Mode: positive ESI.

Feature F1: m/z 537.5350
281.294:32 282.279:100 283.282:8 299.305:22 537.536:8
[M+H]+ of C34H68N2O2; a weak lead is N-[2-(hexadecanoylamino)ethyl]hexadecanamide, CCCCCCCCCCCCCCCC(=O)NCCNC(=O)CCCCCCCCCCCCCCC or something close to it. Likely class: Fatty Acyls. (p = 0.68). tR 422 s.
Annotated peaks: 537.536: C34H69N2O2+ (precursor); 299.305: C18H39N2O+; 282.279: C18H36NO+; 281.294: C18H37N2+
Structure candidates for C34H68N2O2 [M+H]+, most likely first: N-[2-(hexadecanoylamino)ethyl]hexadecanamide, CCCCCCCCCCCCCCCC(=O)NCCNC(=O)CCCCCCCCCCCCCCC 68%; other 32%

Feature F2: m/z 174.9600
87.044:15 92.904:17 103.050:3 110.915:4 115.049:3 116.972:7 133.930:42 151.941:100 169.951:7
Reads as inorganic or metal-containing ion. (p = 0.80). tR 424 s.

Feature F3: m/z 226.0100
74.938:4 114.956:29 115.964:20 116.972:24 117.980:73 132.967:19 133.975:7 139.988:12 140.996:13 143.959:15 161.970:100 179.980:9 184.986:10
Reads as inorganic or metal-containing ion. (p = 0.80). tR 425 s.

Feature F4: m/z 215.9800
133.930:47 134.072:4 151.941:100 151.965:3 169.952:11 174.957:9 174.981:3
Reads as inorganic or metal-containing ion. (p = 0.80). tR 425 s.

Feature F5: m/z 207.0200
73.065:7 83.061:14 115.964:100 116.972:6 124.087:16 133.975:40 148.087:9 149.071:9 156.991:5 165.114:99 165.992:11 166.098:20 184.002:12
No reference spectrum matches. Formula: undetermined. tR 427 s.

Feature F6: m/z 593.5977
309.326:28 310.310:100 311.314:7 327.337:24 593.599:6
[M+H]+ of C38H76N2O2; probably CCCCCCCCCCCCCCCCCC(=O)NCCNC(=O)CCCCCCCCCCCCCCCCC or a near isomer. Likely class: Fatty Acyls. (p = 0.75). tR 428 s.
Annotated peaks: 593.599: C38H77N2O2+ (precursor); 327.337: C20H43N2O+; 310.310: C20H40NO+; 309.326: C20H41N2+
Structure candidates for C38H76N2O2 [M+H]+, most likely first: CCCCCCCCCCCCCCCCCC(=O)NCCNC(=O)CCCCCCCCCCCCCCCCC 75%; other 25%

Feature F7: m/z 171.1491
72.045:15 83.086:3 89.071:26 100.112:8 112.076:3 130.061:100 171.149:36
Ion C9H19N2O+, likely [M+H]+ of C9H18N2O; structure open. Much of the strong signal is not assigned to this ion. tR 428 s.

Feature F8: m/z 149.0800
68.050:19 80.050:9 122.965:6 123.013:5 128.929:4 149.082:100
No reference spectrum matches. Formula: undetermined. Fragments with one fitting formula: 80.050 C5H6N+, 68.050 C4H6N+. tR 429 s.

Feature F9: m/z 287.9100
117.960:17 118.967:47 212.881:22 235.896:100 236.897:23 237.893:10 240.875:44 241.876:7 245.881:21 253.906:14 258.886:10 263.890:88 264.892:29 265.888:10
Reads as inorganic or metal-containing ion. (p = 0.80). tR 429 s.

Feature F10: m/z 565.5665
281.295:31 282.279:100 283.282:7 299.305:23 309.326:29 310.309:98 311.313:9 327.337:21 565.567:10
[M+H]+ of C36H72N2O2; probably N-[2-(hexadecanoylamino)ethyl]octadecanamide, CCCCCCCCCCCCCCCCCC(=O)NCCNC(=O)CCCCCCCCCCCCCCC or a near isomer. Likely class: Fatty Acyls. (p = 0.73). tR 430 s.
Annotated peaks: 565.567: C36H73N2O2+ (precursor); 327.337: C20H43N2O+; 310.309: C20H40NO+; 309.326: C20H41N2+; 299.305: C18H39N2O+; 282.279: C18H36NO+; 281.295: C18H37N2+
Structure candidates for C36H72N2O2 [M+H]+, most likely first: N-[2-(hexadecanoylamino)ethyl]octadecanamide, CCCCCCCCCCCCCCCCCC(=O)NCCNC(=O)CCCCCCCCCCCCCCC 73%; other 27%

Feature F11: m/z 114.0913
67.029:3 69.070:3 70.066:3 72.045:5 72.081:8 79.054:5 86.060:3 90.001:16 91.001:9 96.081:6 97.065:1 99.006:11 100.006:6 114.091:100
Ion C6H12NO+, likely [M+H]+ of C6H11NO; structure open. tR 431 s.

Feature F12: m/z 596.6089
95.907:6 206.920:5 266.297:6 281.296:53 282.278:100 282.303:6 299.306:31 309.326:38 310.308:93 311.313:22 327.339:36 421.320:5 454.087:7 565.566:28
Tentative composition C37H78N3O2+. (p = 0.53). tR 433 s.
Annotated peaks: 565.566: C36H73N2O2+ loss of CH5N; 309.326: C20H41N2+; 299.306: C18H39N2O+; 282.278: C18H36NO+; 281.296: C18H37N2+
Structure candidates for C37H74N2O2 [M+NH4]+, most likely first: N-[2-(heptadecanoylamino)ethyl]octadecanamide, CCCCCCCCCCCCCCCCCC(=O)NCCNC(=O)CCCCCCCCCCCCCCCC 50%; other 50%

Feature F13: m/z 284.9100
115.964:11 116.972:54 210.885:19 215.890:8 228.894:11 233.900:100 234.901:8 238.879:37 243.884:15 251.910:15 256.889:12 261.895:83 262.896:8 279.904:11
Reads as inorganic or metal-containing ion. (p = 0.80). tR 434 s.

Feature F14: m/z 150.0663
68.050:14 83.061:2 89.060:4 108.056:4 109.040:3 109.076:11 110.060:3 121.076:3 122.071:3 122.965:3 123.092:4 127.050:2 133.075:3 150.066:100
Ion C7H8N3O+, likely [M+H]+ of C7H7N3O; structure open. (p = 0.76). tR 436 s.
Annotated peaks: 150.066: C7H8N3O+ (precursor); 122.071: C6H8N3+ loss of CO; 110.060: C6H8NO+ loss of CN2; 109.040: C5H5N2O+ loss of C2H3N; 108.056: C5H6N3+ loss of C2H2O; 83.061: C4H7N2+ loss of C3HNO; 68.050: C4H6N+ loss of C3H2N2O

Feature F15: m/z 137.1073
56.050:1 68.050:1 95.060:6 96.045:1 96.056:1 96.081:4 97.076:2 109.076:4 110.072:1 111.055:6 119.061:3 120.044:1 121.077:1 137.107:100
Ion formula C8H13N2+; adduct and structure open. (p = 1.00). tR 439 s.
Annotated peaks: 137.107: C8H13N2+ (precursor); 121.077: C7H9N2+ loss of CH4; 109.076: C6H9N2+ loss of C2H4; 97.076: C5H9N2+ loss of C3H4; 96.081: C6H10N+ loss of C2H3N; 95.060: C5H7N2+ loss of C3H6; 68.050: C4H6N+ loss of C4H7N; 56.050: C3H6N+ loss of C5H7N

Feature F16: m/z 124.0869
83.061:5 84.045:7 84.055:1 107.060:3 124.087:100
Ion formula C6H10N3+; adduct and structure open. Likely class: Diazines. (p = 1.00). tR 441 s.
Annotated peaks: 124.087: C6H10N3+ (precursor); 107.060: C6H7N2+ loss of NH3; 84.055: C3H6N3+ loss of C3H4; 83.061: C4H7N2+ loss of C2H3N

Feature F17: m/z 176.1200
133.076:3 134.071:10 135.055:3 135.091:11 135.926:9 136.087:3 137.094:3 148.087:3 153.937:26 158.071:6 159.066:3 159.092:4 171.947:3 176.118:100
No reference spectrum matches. Formula: undetermined. Fragments with one fitting formula: 159.092 C10H11N2+, 148.087 C8H10N3+, 135.091 C8H11N2+, 134.071 C7H8N3+. Possible markers: 159.092 (tryptophan immonium). tR 443 s.

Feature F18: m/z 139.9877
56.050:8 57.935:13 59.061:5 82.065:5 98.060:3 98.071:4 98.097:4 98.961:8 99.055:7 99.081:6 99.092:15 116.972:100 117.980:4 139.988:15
Reads as nickel adduct ion (NiC4H6N2+). (p = 0.60). tR 443 s.

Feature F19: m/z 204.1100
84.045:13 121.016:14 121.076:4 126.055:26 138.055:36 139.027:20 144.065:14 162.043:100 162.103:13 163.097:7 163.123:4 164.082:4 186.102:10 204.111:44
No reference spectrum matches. Formula: undetermined. Fragments with one fitting formula: 144.065 C6H10NO3+, 84.045 C4H6NO+. tR 444 s.

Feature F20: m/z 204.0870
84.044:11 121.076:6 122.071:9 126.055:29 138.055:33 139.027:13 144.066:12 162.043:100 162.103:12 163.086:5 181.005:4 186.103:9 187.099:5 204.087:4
Ion formula C8H14NO5+; adduct and structure open. tR 445 s.

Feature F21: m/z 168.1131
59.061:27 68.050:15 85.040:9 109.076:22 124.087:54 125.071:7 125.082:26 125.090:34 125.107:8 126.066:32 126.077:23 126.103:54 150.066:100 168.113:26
Tentative composition C8H14N3O+. (p = 0.59). tR 445 s.
Annotated peaks: 168.113: C8H14N3O+ (precursor); 126.103: C6H12N3+ loss of C2H2O; 126.066: C5H8N3O+ loss of C3H6; 125.107: C7H13N2+ loss of HNCO; 125.071: C6H9N2O+ loss of C2H5N; 124.087: C6H10N3+ loss of C2H4O; 109.076: C6H9N2+ loss of C2H5NO; 85.040: C3H5N2O+ loss of C5H9N; 68.050: C4H6N+; 59.061: C2H7N2+

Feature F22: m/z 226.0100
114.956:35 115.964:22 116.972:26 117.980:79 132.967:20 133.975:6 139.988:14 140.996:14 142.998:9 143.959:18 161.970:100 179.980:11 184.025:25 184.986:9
Reads as inorganic or metal-containing ion. (p = 0.80). tR 445 s.

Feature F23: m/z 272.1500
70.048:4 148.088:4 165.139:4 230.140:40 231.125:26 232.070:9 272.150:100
Tentative composition C14H18N5O+. This ion alone may not settle the call. (p = 0.77). tR 445 s.
Annotated peaks: 272.150: C14H18N5O+ (precursor); 231.125: C12H15N4O+ loss of C2H3N; 230.140: C12H16N5+ loss of C2H2O; 148.088: C8H10N3+

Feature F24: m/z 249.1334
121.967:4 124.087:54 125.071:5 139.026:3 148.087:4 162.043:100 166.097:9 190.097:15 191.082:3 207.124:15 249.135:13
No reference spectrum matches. Formula candidates: C12H17N4O2+ 0.20. Fragments with one fitting formula: 166.097 C8H12N3O+, 124.087 C6H10N3+. tR 446 s.

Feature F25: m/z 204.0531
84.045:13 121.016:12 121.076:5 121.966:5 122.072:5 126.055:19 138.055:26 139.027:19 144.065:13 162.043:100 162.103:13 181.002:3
Reads as calcium adduct ion (CaC4H12N4O3+). (p = 0.60). tR 446 s.

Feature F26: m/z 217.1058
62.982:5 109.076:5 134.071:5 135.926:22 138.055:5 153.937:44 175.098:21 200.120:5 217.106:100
Reads as inorganic or metal-containing ion. (p = 0.80). tR 446 s.

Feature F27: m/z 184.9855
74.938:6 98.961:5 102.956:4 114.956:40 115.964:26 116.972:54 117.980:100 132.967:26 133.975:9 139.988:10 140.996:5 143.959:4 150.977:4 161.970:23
Reads as inorganic or metal-containing ion. (p = 0.80). tR 446 s.

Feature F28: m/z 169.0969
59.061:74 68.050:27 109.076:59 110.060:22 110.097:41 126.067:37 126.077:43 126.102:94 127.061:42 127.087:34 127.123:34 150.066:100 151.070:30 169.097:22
Tentative composition C8H13N2O2+. tR 447 s.

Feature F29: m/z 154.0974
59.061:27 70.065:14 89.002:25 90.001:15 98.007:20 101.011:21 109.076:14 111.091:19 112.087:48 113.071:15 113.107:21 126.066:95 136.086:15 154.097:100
Ion C7H12N3O+, likely [M+H]+ of C7H11N3O; structure open. (p = 0.86). tR 447 s.
Annotated peaks: 154.097: C7H12N3O+ (precursor); 136.086: C7H10N3+ loss of H2O; 126.066: C5H8N3O+ loss of C2H4; 113.071: C5H9N2O+ loss of C2H3N; 112.087: C5H10N3+ loss of C2H2O; 111.091: C6H11N2+ loss of HNCO; 109.076: C6H9N2+ loss of CH3NO; 70.065: C4H8N+ loss of C3H4N2O; 59.061: C2H7N2+ loss of C5H5NO
Structure candidates for C7H11N3O [M+H]+, most likely first: N-Acetylhistamine, CC(=O)NCCc1c[nH]cn1 34%; other 66%

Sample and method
Source given for the study: environmental samples
Instrument: Q Exactive
Preparation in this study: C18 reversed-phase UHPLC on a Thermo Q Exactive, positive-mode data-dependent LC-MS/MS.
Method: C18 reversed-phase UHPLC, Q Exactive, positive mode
Data set: EMP 500 Metabolomics
